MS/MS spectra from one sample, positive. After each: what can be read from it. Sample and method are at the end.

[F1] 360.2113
201.1216,999 = C9H17N2O3+ (loss of C7H13NO3)
215.1368,845 = C10H19N2O3+ (loss of C6H11NO3)
120.0790,686
86.0954,536 = C5H12N+
132.1018,360 = C6H14NO2+
110.0707,297 = C5H8N3+
141.0998,184 = C7H13N2O+
70.0656,179 = C4H8N+
158.0959,177 = C11H12N+
183.1108,169 = C9H15N2O2+ (loss of C7H15NO4)
156.0991,164
159.0895,143 = C10H11N2+
203.1197,136
247.1263,133 = C10H19N2O5+ (loss of C6H11NO)
132.0798,117 = C9H10N+
187.1037,100
84.0799,97 = C5H10N+
138.0899,97 = C8H12NO+
216.1380,95
171.1495,92
166.0855,86 = C9H12NO2+ (loss of C7H18N2O4)
229.1160,86 = C10H17N2O4+ (loss of C6H13NO2)
116.0699,81 = C5H10NO2+
131.0518,81
263.1362,79 = C14H19N2O3+ (loss of C2H11NO3)
84.0436,74 = C4H6NO+
72.0803,68 = C4H10N+
155.1163,67 = C8H15N2O+
[M+H]+ of C16H29N3O6; a weak lead is Asp-Ile-Leu, CCC(C)C(NC(=O)C(N)CC(=O)O)C(=O)NC(CC(C)C)C(=O)O or something close to it. Observed at 188 s.

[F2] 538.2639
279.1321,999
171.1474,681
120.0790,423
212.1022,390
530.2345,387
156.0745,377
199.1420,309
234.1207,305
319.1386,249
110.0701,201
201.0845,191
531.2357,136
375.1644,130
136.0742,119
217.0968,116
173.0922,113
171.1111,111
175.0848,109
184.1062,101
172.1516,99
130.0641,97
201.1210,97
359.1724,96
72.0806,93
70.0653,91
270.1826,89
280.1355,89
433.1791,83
Low-mass fragments fit 130.0641 C9H8N+, 72.0806 C4H10N+, 70.0653 C4H8N+. Formula: undetermined. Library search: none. Observed at 192 s.

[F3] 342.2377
86.0958,999 = C5H12N+
185.1630,535 = C10H21N2O+ (loss of C7H11NO3)
229.1532,468 = C11H21N2O3+ (loss of C6H11NO)
70.0652,246 = C4H8N+
183.1469,244 = C10H19N2O+ (loss of C7H13NO3)
72.0808,180 = C4H10N+
245.1846,175 = C12H25N2O3+ (loss of C5H7NO)
120.0799,155
110.0710,92 = C5H8N3+
84.0437,91 = C4H6NO+
230.1550,83
130.0623,75
211.1432,74 = C11H19N2O2+ (loss of C6H13NO2)
132.0979,73
231.1695,71 = C11H23N2O3+ (loss of C6H9NO)
213.1586,63 = C11H21N2O2+ (loss of C6H11NO2)
136.0741,55 = C8H10NO+
184.1491,47
87.1009,45
157.1671,45
310.1734,44
84.0805,43 = C5H10N+
143.0817,40
159.0887,36
199.1825,36
C17H32N3O4+; most likely C17H31N3O4 as [M+H]+. No structure assigned. A better scan would help confirm this. Observed at 194 s.

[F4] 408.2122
120.0793,999
215.1372,888 = C10H19N2O3+ (loss of C10H11NO3)
86.0955,441 = C5H12N+
166.0852,399 = C9H12NO2+
197.1265,340 = C10H17N2O2+
102.0529,272 = C4H8NO2+
231.1096,189 = C13H15N2O2+ (loss of C7H15NO4)
170.1154,138 = C9H16NO2+
84.0442,118 = C4H6NO+
249.1224,97 = C13H17N2O3+ (loss of C7H13NO3)
216.1385,95
279.1708,89
110.0698,88 = C5H8N3+
121.0802,87
186.0903,83 = C12H12NO+
277.1182,82
243.1327,75 = C11H19N2O4+ (loss of C9H11NO2)
136.0739,73 = C8H10NO+
141.0682,61 = C11H9+
156.0779,55
129.0620,49
152.1063,46 = C9H14NO+
175.1175,45
159.0890,43
130.0638,41 = C9H8N+
132.0980,40
103.0542,36
293.1496,36
[M+H]+ of C20H29N3O6; a weak lead is Glu-Ile-Phe, CCC(C)C(NC(=O)C(N)CCC(=O)O)C(=O)NC(Cc1ccccc1)C(=O)O or something close to it. Likely class: Polypeptides. Observed at 199 s.
Possible structures for C20H29N3O6 [M+H]+ (probability): Glu-Leu-Phe, CC(C)CC(NC(=O)C(N)CCC(=O)O)C(=O)NC(Cc1ccccc1)C(=O)O, p=0.30; Glu-Ile-Phe, CCC(C)C(NC(=O)C(N)CCC(=O)O)C(=O)NC(Cc1ccccc1)C(=O)O, p=0.28; not listed, p=0.42

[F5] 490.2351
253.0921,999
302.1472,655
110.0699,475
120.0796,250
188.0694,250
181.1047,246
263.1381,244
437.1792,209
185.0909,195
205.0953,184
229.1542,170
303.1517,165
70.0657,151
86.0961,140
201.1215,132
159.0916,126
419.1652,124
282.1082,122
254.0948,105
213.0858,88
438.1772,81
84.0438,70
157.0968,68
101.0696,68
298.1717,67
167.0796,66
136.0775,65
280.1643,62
Low-mass fragments fit 101.0696 C4H9N2O+, 86.0961 C5H12N+, 84.0438 C4H6NO+, 70.0657 C4H8N+. Formula: undetermined. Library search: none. Observed at 203 s.

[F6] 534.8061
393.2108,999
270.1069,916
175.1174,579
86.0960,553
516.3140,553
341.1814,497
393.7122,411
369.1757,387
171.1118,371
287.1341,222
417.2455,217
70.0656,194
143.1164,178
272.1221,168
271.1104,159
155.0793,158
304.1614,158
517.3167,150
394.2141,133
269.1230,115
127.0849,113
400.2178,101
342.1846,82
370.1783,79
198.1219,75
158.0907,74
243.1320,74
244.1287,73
Low-mass fragments fit 86.0960 C5H12N+, 70.0656 C4H8N+. Formula: undetermined. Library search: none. Observed at 208 s.

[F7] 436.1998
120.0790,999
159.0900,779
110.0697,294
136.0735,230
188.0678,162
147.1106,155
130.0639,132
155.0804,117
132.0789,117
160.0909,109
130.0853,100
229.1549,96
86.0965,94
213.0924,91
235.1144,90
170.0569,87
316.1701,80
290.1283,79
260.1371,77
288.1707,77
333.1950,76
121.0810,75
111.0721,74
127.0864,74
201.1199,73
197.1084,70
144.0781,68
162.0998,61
Low-mass fragments fit 159.0900 C10H11N2+, 147.1106 C6H15N2O2+, 130.0639 C9H8N+, 127.0864 C6H11N2O+, 86.0965 C5H12N+. Formula: undetermined. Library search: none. Observed at 209 s.

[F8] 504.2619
195.0856,999
155.0795,335 = C7H11N2O2+
167.0908,331
132.1004,319 = C6H14NO2+
178.0599,286 = C8H8N3O2+
308.1714,249 = C19H22N3O+ (loss of C2H16N2O8)
110.0702,172 = C5H8N3+
357.2131,160
86.0954,160 = C5H12N+
226.1164,151 = C10H16N3O3+
423.1980,143 = C20H29N3O7+•
481.2038,119
203.1376,109 = C9H19N2O3+
70.0647,107 = C4H8N+
196.0886,96
344.1451,89 = C19H22NO5+ (loss of C2H16N4O4)
122.0698,88 = C6H8N3+
127.0834,78
229.1533,71 = C11H21N2O3+
366.1756,70
263.1440,70
120.0793,63
424.1978,63 = C15H30N5O9+ (loss of C6H8)
235.1554,52
223.1543,51 = C11H19N4O+
251.1501,49
136.0747,48 = C8H10NO+
221.1036,46
Ion formula probably C21H38N5O9+. This spectrum alone may not be enough to confirm it. Observed at 211 s.

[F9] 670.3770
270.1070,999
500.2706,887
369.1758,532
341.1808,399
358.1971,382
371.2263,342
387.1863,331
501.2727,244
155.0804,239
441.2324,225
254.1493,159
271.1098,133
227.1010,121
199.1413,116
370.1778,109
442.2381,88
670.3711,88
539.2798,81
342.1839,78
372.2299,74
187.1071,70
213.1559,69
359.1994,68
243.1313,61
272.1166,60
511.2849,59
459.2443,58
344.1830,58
Formula: undetermined. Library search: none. Observed at 211 s.

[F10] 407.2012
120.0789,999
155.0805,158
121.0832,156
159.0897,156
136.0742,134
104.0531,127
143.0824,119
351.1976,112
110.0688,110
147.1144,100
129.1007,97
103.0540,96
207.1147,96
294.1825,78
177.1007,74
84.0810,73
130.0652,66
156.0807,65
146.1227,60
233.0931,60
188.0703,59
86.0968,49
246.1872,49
Low-mass fragments fit 130.0652 C9H8N+, 103.0540 C8H7+, 84.0810 C5H10N+. Formula: undetermined. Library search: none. Observed at 213 s.

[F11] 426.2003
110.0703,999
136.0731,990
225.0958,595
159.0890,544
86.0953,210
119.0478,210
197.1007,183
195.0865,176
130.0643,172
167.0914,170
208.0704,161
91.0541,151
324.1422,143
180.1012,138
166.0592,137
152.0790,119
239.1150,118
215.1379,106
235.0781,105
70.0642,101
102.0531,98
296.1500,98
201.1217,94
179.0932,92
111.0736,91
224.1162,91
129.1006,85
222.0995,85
Low-mass fragments fit 130.0643 C9H8N+, 102.0531 C4H8NO2+, 91.0541 C7H7+, 86.0953 C5H12N+, 70.0642 C4H8N+. Formula: undetermined. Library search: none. Observed at 214 s.

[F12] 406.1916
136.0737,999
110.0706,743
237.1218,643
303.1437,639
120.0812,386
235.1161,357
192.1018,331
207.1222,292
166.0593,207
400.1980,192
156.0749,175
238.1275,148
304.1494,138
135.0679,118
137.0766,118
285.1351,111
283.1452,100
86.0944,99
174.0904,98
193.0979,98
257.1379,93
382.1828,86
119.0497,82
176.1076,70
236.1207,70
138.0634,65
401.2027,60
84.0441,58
Low-mass fragments fit 86.0944 C5H12N+, 84.0441 C4H6NO+. Formula: undetermined. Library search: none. Observed at 219 s.

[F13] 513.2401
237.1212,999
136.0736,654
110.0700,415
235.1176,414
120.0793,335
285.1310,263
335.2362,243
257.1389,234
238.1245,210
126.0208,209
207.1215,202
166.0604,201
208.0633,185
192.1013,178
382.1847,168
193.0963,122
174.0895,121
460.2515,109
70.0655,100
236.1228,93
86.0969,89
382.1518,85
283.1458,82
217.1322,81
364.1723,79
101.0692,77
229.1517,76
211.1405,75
Low-mass fragments fit 101.0692 C4H9N2O+, 70.0655 C4H8N+. Formula: undetermined. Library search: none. Observed at 231 s.

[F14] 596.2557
462.2666,999
337.2520,479
463.2697,296
319.2406,138
338.2537,134
126.0202,131 = C2H8NO3S+
208.0616,122 = C7H14NO4S+
554.2430,113 = C24H44NO9S2+ (loss of C2H2O)
227.1416,111 = C16H19O+
572.2592,85
464.2695,85
209.1300,66 = C16H17+
227.1778,61 = C17H23+
480.2779,58
241.1932,51 = C18H25+
199.1470,48 = C15H19+
320.2453,47
213.1605,47 = C16H21+
536.2346,42
229.1563,41 = C16H21O+
159.1135,39
573.2592,36
352.1530,30
211.1454,27
555.2479,26
354.1710,25
295.2071,21
225.1613,20
[M+H]+ of C26H45NO10S2; a weak lead is 3-Sulfocholyltaurine, CC(CCC(=O)NCCS(=O)(=O)O)C1CCC2C3C(O)CC4CC(OS(=O)(=O)O)CCC4(C)C3CC(O)C12C or something close to it. Likely class: Steroids and steroid derivatives. Observed at 234 s.
Possible structures for C26H45NO10S2 [M+H]+ (probability): 3-Sulfocholyltaurine, CC(CCC(=O)NCCS(=O)(=O)O)C1CCC2C3C(O)CC4CC(OS(=O)(=O)O)CCC4(C)C3CC(O)C12C, p=0.40; CC(CCC(=O)NCCS(=O)(=O)O)C1CCC2C3C(OS(=O)(=O)O)CC4CC(O)CCC4(C)C3CC(O)C12C, p=0.13; CC(CCC(=O)NCCS(=O)(=O)O)C1CCC2C3C(OS(=O)(=O)O)C(O)C4CC(O)CCC4(C)C3CCC12C, p=0.06; not listed, p=0.41

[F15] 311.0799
156.0750,999 = C6H10N3O2+ (loss of C6H5NO2S)
108.0433,369 = C6H6NO+
156.0093,332 = C6H6NO2S+ (loss of C6H9N3O2)
311.0803,141 = C12H15N4O4S+ precursor
154.0590,113 = C6H8N3O2+ (loss of C6H7NO2S)
245.1006,100 = C12H13N4O2+ (loss of H2O2S)
173.0566,84
92.0489,81 = C6H6N+
157.0791,68
157.0474,67 = C7H9O4+ (loss of C5H6N4S)
218.0222,64 = C6H8N3O4S+ (loss of C6H7N)
155.0680,55 = C8H11O3+ (loss of C4H4N4OS)
230.0780,43
141.0510,41
127.0483,34
[M+H]+ of C12H14N4O4S, probably Sulfadimethoxine, COc1cc(NS(=O)(=O)c2ccc(N)cc2)nc(OC)n1. Likely class: Benzene and substituted derivatives. Observed at 234 s.
Possible structures for C12H14N4O4S [M+H]+ (probability): Sulfadimethoxine, COc1cc(NS(=O)(=O)c2ccc(N)cc2)nc(OC)n1, p=0.79; sulphamoprine, COc1cc(OC)nc(NS(=O)(=O)c2ccc(N)cc2)n1, p=0.09; Sulfadoxine, COc1ncnc(NS(=O)(=O)c2ccc(N)cc2)c1OC, p=0.05; not listed, p=0.07

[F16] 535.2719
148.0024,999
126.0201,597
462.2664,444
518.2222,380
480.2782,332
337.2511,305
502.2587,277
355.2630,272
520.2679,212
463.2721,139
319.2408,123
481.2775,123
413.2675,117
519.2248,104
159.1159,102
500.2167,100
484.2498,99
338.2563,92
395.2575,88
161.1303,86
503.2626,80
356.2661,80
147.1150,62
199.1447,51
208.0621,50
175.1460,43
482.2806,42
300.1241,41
Low-mass fragments fit 159.1159 C12H15+, 147.1150 C11H15+. Formula: undetermined. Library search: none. Observed at 242 s.

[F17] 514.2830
335.2360,999
126.0204,616 = C2H8NO3S+
353.2468,587
478.2617,402
460.2521,400
336.2394,312
317.2251,268
227.1416,231 = C16H19O+
354.2496,156
496.2734,154
208.0626,142 = C7H14NO4S+
371.2562,133
461.2531,133
253.1571,132 = C18H21O+
479.2652,130
307.2403,130 = C23H31+
199.1464,101 = C15H19+
159.1156,100 = C12H15+
209.1307,95 = C16H17+
197.1312,84 = C15H17+
225.1621,81 = C17H21+
157.0997,80 = C12H13+
235.1466,80 = C18H19+
325.2506,76
175.1107,70 = C12H15O+
211.1460,70 = C16H19+
318.2291,69
293.2257,67 = C19H33S+
[M+H]+ of C26H43NO7S, probably 7-oxo-taurodeoxycholate, CC(CCC(=O)NCCS(=O)(=O)O)C1CCC2C3C(=O)CC4CC(O)CCC4(C)C3CC(O)C12C. Likely class: Steroids and steroid derivatives. Observed at 246 s.
Possible structures for C26H43NO7S [M+H]+ (probability): 7-oxo-taurodeoxycholate, CC(CCC(=O)NCCS(=O)(=O)O)C1CCC2C3C(=O)CC4CC(O)CCC4(C)C3CC(O)C12C, p=0.70; not listed, p=0.30

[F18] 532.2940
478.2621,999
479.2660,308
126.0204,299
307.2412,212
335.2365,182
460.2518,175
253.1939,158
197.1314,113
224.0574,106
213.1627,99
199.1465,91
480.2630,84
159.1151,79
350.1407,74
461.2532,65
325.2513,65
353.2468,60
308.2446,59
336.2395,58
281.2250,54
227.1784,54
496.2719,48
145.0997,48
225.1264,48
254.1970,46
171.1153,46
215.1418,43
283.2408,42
C26H46NO8S+; most likely C26H45NO8S as [M+H]+. No structure assigned. Observed at 246 s.

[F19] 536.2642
148.0023,999
520.2385,659 = C26H41NaO7S+•
518.2546,427
411.2482,330
393.2397,263
536.2664,193 = C26H43NNaO7S+ precursor
519.2578,169
159.0889,135
412.2577,122
521.2464,109
502.2325,78
503.2374,72
394.2506,57
130.0678,42 = C6H12NS+
461.2535,36
[M+Na]+ of C26H43NO7S; a weak lead is CC(CCC(=O)NCCS(=O)(=O)O)C1CCC2C3C(O)CC4CC(O)CCC4(C)C3CC(=O)C12C or something close to it. Likely class: Steroids and steroid derivatives. Observed at 252 s.

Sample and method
Organism or sample type: Mus musculus
MS platform: impact
Preparation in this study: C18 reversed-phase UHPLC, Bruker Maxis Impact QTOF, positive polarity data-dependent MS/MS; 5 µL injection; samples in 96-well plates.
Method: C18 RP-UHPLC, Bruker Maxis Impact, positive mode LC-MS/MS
Keywords: GNPS, Metabolomics, mus musculus
